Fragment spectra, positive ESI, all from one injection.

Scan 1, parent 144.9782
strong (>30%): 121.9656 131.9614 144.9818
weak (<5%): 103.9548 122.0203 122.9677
Reads as inorganic or metal-containing ion. Retention time: 168 s.

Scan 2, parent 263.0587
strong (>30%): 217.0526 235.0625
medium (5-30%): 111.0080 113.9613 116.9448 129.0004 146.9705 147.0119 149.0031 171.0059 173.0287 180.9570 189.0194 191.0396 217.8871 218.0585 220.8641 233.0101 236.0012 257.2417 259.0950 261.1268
Tentative composition C13H12ClN2O2+. Retention time: 168 s.
Fragment ions: 235.0625 C12H12ClN2O+ (loss of CO) | 233.0101 C11H6ClN2O2+ (loss of C2H6) | 217.0526 C12H10ClN2+ (loss of CH2O2)

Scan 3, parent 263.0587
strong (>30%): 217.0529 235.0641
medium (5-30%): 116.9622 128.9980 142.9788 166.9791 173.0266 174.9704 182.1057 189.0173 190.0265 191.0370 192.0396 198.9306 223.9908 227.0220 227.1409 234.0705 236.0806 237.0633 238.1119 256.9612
Tentative composition C13H12ClN2O2+. Retention time: 169 s.
Fragment ions: 235.0641 C12H12ClN2O+ (loss of CO) | 217.0529 C12H10ClN2+ (loss of CH2O2) | 191.0370 C10H8ClN2+ (loss of C3H4O2)

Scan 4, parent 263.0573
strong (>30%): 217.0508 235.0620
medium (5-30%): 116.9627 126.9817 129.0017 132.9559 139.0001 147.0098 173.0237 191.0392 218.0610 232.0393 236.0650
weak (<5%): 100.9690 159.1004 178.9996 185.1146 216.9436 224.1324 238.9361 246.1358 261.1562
Losses from the precursor: CO to 235.0620, CH2O2 to 217.0508. Retention time: 170 s.

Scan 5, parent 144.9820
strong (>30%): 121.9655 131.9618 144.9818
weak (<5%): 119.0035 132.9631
Reads as inorganic or metal-containing ion. Retention time: 172 s.

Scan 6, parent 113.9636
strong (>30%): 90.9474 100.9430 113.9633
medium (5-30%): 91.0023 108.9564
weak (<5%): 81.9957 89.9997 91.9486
Reads as inorganic or metal-containing ion. Retention time: 172 s.

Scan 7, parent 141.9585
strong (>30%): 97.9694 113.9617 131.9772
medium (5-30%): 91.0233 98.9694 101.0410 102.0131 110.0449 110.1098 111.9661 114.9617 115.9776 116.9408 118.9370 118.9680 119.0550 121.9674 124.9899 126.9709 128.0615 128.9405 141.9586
Reads as inorganic or metal-containing ion. This scan alone may not settle the call. Retention time: 172 s.

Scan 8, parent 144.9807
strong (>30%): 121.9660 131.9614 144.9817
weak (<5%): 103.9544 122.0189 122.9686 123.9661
Reads as inorganic or metal-containing ion. Retention time: 178 s.

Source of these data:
Instrument: maXis
Study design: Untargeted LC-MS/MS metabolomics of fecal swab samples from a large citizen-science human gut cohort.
This injection: run type: blank
Project: AmericanGut3K dataset
